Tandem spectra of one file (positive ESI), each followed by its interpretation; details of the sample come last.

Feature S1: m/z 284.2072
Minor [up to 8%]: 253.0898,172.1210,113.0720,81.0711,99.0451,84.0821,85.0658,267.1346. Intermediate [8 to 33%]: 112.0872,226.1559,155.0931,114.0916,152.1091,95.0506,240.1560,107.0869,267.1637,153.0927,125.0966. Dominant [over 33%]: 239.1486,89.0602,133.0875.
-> Composition C12H30NO6+; not identified further. A better scan would help confirm this. RT 69 s.

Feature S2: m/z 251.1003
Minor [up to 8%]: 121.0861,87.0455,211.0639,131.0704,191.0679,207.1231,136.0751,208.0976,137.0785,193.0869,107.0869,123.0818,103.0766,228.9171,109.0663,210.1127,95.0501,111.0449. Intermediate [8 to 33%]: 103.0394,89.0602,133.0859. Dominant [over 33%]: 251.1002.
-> Best ion formula, uncertain: C10H16N2NaO4+. Confidence 0.56. RT 69 s.
Structure candidates for C10H16N2O4 [M+Na]+, most likely first: 3-(3,6-dioxo-5-propan-2-ylpiperazin-2-yl)propanoic acid, CC(C)C1NC(=O)C(CCC(=O)O)NC1=O 0.15; not listed 0.85
Peak assignments: 89.0602 C4H9O2+; 95.0501 C6H7O+; 103.0394 C4H7O3+; 111.0449 C6H7O2+; 131.0704 C6H11O3+; 133.0859 C6H13O3+; 136.0751 C8H10NO+; 191.0679 C9H12NaO3+ (loss of CH4N2O); 251.1002 C10H16N2NaO4+ (precursor)

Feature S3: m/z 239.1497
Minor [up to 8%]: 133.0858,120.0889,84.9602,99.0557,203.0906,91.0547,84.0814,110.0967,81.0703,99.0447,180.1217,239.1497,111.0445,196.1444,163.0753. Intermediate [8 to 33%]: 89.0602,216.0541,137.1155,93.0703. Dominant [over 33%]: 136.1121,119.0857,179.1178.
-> Composition C10H23O6+; not identified further. A better scan would help confirm this. Much of the strong signal is not assigned to this ion. RT 69 s.

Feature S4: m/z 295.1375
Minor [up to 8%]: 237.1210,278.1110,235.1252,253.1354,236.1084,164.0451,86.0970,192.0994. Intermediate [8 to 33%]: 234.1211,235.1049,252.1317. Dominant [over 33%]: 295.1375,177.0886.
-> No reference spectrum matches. Ranked ion formulas (unconfirmed): C11H20N4NaO4+ (87% of fragment height). Precursor loses HNCO to 252.1317. RT 70 s.

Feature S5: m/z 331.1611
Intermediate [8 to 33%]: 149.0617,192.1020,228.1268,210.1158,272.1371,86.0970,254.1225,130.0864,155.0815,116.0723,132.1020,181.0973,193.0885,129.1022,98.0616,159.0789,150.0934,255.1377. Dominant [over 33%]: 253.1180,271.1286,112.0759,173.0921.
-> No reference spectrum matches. Ranked ion formulas (unconfirmed): C13H23N4O6+ (74% of fragment height). Fragments with one fitting formula: 173.0921 C7H13N2O3+, 155.0815 C7H11N2O2+, 132.1020 C6H14NO2+, 130.0864 C6H12NO2+, 129.1022 C6H13N2O+, 112.0759 C6H10NO+, 86.0970 C5H12N+. RT 70 s.

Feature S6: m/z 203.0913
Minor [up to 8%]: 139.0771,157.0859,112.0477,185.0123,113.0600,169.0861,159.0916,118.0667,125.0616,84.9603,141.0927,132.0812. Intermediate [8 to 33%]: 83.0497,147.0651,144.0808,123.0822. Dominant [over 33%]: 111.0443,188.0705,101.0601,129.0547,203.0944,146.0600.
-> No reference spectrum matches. No confident formula. Fragments with one fitting formula: 159.0916 C10H11N2+, 157.0859 C8H13O3+, 129.0547 C6H9O3+, 113.0600 C6H9O2+, 111.0443 C6H7O2+, 101.0601 C5H9O2+, 83.0497 C5H7O+. RT 71 s.

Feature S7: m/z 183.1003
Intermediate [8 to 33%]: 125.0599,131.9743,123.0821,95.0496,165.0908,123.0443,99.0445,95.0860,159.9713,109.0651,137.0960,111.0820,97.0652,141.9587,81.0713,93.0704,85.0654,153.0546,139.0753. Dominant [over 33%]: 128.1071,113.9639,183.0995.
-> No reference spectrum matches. No confident formula. Precursor loses H2O to 165.0908, CH2O2 to 137.0960. Fragments with one fitting formula: 153.0546 C8H9O3+, 137.0960 C9H13O+, 125.0599 C7H9O2+, 123.0443 C7H7O2+, 109.0651 C7H9O+, 99.0445 C5H7O2+, 97.0652 C6H9O+, 95.0860 C7H11+, 95.0496 C6H7O+, 93.0704 C7H9+, 85.0654 C5H9O+. RT 71 s.

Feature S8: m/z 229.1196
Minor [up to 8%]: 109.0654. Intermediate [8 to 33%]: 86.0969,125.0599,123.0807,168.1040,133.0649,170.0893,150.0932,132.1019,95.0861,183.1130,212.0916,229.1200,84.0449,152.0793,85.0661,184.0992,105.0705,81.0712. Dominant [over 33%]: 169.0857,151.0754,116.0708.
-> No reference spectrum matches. No confident formula. Fragments with one fitting formula: 132.1019 C6H14NO2+, 125.0599 C7H9O2+, 116.0708 C5H10NO2+, 109.0654 C7H9O+, 105.0705 C8H9+, 95.0861 C7H11+, 86.0969 C5H12N+, 84.0449 C4H6NO+. Possible markers: 86.0969 (leucine or isoleucine immonium). RT 72 s.

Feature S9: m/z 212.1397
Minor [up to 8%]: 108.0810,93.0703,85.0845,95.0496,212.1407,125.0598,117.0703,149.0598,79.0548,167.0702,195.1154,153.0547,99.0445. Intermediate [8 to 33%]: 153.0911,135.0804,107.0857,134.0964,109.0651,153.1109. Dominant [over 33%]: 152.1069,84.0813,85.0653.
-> Best ion formula, uncertain: C10H18N3O2+. The call may need more than this one scan. Confidence 0.82. RT 73 s.
Peak assignments: 84.0813 C5H10N+; 85.0653 C5H9O+; 93.0703 C7H9+; 95.0496 C6H7O+; 107.0857 C8H11+; 108.0810 C7H10N+; 109.0651 C7H9O+; 117.0703 C9H9+ (loss of CH9N3O2); 125.0598 C7H9O2+ (loss of C3H9N3); 134.0964 C9H12N+ (loss of CH6N2O2); 135.0804 C9H11O+ (loss of CH7N3O); 152.1069 C9H14NO+ (loss of CH4N2O); 153.0911 C9H13O2+ (loss of CH5N3); 212.1407 C10H18N3O2+ (precursor)

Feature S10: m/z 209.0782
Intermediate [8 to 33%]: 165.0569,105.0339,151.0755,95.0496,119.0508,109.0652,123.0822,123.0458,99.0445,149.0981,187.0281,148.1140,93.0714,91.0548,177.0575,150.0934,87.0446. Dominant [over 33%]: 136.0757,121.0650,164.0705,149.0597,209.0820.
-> Best ion formula, uncertain: C9H14NaO4+. This ion alone may not settle the call. Much of the strong signal is not assigned to this ion. RT 73 s.

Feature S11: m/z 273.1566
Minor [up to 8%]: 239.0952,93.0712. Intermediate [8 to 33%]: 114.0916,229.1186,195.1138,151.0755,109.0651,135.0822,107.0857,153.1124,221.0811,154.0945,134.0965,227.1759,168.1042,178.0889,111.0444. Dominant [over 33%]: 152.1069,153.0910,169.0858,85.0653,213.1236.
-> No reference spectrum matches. No confident formula. Fragments with one fitting formula: 152.1069 C9H14NO+, 134.0965 C9H12N+, 114.0916 C6H12NO+, 111.0444 C6H7O2+, 109.0651 C7H9O+, 107.0857 C8H11+, 85.0653 C5H9O+. RT 73 s.

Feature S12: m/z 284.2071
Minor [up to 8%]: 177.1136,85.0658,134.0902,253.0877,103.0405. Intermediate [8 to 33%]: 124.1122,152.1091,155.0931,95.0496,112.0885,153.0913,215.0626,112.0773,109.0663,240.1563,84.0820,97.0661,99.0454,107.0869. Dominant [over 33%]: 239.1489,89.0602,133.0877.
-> Composition C12H30NO6+; not identified further. Likely class: Organooxygen compounds. A better scan would help confirm this. Confidence 0.95. RT 74 s.
Peak assignments: 85.0658 C5H9O+; 89.0602 C4H9O2+; 95.0496 C6H7O+; 153.0913 C9H13O2+; 239.1489 C10H23O6+ (loss of C2H7N)

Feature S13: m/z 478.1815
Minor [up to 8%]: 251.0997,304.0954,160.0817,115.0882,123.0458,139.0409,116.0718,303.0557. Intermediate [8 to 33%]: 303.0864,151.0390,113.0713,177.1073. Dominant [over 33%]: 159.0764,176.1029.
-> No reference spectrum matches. No confident formula. Fragments with one fitting formula: 159.0764 C6H11N2O3+, 113.0713 C5H9N2O+. RT 75 s.

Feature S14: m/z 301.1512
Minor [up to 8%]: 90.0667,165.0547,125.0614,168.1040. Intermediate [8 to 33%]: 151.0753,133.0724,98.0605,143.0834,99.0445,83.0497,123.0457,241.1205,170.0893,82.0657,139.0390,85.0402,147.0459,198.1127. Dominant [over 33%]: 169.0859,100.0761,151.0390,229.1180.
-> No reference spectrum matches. No confident formula. Fragments with one fitting formula: 139.0390 C7H7O3+, 100.0761 C5H10NO+, 99.0445 C5H7O2+, 98.0605 C5H8NO+, 85.0402 C3H5N2O+, 83.0497 C5H7O+, 82.0657 C5H8N+. RT 76 s.

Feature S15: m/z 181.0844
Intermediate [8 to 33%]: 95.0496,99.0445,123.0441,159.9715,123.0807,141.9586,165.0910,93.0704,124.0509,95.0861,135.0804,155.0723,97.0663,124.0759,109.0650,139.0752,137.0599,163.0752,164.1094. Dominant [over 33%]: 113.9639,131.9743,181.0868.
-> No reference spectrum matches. No confident formula. Precursor loses C2H2O to 139.0752. Fragments with one fitting formula: 135.0804 C9H11O+, 124.0759 C7H10NO+, 124.0509 C5H6N3O+, 123.0441 C7H7O2+, 109.0650 C7H9O+, 99.0445 C5H7O2+, 95.0861 C7H11+. RT 77 s.

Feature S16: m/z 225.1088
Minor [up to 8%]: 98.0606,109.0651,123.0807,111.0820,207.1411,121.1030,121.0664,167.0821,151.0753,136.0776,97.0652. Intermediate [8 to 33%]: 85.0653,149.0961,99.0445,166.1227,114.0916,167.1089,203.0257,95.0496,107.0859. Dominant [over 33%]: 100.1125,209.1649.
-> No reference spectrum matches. No confident formula. Fragments with one fitting formula: 99.0445 C5H7O2+, 85.0653 C5H9O+. RT 77 s.

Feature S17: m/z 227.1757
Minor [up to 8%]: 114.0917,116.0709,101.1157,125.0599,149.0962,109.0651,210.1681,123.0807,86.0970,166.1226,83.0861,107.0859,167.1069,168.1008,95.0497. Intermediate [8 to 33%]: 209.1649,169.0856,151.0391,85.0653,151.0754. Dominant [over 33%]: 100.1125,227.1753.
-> Best ion formula, uncertain: C12H23N2O2+. Confidence 0.71. RT 78 s.
Peak assignments: 83.0861 C6H11+; 85.0653 C5H9O+; 86.0970 C5H12N+; 100.1125 C6H14N+; 109.0651 C7H9O+; 114.0917 C6H12NO+; 116.0709 C5H10NO2+; 125.0599 C7H9O2+; 149.0962 C10H13O+ (loss of C2H10N2O); 166.1226 C10H16NO+ (loss of C2H7NO); 209.1649 C12H21N2O+ (loss of H2O); 227.1753 C12H23N2O2+ (precursor)

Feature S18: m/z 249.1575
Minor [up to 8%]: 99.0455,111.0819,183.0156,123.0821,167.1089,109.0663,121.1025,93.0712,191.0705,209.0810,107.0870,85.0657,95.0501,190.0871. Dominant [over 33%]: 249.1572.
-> Composition C12H22N2NaO2+; not identified further. A better scan would help confirm this. RT 78 s.

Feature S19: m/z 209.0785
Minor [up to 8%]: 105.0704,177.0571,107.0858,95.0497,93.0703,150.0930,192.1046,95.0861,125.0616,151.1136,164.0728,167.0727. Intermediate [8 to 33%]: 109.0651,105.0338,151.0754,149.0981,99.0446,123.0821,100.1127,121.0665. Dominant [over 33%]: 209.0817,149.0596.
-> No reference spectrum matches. No confident formula. Fragments with one fitting formula: 109.0651 C7H9O+, 107.0858 C8H11+, 99.0446 C5H7O2+, 95.0861 C7H11+, 95.0497 C6H7O+, 93.0703 C7H9+. RT 79 s.

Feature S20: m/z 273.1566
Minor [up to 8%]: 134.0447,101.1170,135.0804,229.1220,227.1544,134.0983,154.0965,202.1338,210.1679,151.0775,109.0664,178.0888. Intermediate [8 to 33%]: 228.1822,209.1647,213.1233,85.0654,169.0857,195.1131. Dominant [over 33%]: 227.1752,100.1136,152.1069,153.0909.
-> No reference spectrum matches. No confident formula. Fragments with one fitting formula: 152.1069 C9H14NO+, 135.0804 C9H11O+, 85.0654 C5H9O+. RT 79 s.

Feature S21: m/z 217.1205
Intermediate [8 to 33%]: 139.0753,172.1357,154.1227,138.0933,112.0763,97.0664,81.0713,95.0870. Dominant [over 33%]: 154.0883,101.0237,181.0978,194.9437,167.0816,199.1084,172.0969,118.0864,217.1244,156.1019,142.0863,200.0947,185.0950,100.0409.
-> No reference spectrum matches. No confident formula. Precursor loses NH3 to 200.0947, CH4O to 185.0950. Fragments with one fitting formula: 154.1227 C9H16NO+, 112.0763 C6H10NO+, 101.0237 C4H5O3+. RT 80 s.

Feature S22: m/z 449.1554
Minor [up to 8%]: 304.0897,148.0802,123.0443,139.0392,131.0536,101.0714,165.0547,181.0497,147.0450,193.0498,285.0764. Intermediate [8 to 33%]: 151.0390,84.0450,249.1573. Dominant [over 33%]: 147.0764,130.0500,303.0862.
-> C21H25N2O9+; most likely C21H24N2O9 as [M+H]+. No structure assigned. Confidence 0.88. RT 81 s.
Structure candidates for C21H24N2O9 [M+H]+, most likely first: NC(=O)CCC(NCc1c(O)cc(O)c2c1OC(c1ccc(O)c(O)c1)C(O)C2)C(=O)O (in silico) 0.15; not listed 0.85
Peak assignments: 84.0450 C4H6NO+; 123.0443 C7H7O2+; 130.0500 C5H8NO3+; 139.0392 C7H7O3+; 147.0764 C5H11N2O3+; 151.0390 C8H7O3+; 303.0862 C16H15O6+

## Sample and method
Organism listed for the study: Bike
MS platform: Q Exactive
Preparation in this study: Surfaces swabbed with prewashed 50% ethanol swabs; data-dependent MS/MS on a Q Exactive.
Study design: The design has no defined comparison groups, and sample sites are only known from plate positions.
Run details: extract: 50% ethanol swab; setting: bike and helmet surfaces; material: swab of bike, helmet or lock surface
Project: Wide MS Course Human Habitat Group 1
